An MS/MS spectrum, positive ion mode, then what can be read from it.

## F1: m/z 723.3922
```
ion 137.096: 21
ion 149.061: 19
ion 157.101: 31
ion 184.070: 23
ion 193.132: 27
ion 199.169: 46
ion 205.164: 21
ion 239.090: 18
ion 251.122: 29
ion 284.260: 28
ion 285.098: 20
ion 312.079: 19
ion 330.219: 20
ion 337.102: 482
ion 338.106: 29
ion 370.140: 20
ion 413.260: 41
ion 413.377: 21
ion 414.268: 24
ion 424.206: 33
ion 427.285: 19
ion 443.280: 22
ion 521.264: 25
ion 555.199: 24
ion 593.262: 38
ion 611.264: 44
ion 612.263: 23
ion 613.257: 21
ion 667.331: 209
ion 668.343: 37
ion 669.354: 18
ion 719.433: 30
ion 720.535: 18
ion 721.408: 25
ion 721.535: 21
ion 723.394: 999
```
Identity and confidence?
Neutral losses: C4H8 to 667.331. Low-mass fragments fit 157.101 C12H13+. RT = 9.8 min

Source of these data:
Species: Homo sapiens
Instrument: maXis
Study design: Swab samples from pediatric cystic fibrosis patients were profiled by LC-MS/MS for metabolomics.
Clinical group: pediatric cystic fibrosis
Method: maXis LC-MS/MS
Data set: Pediatric CF samples
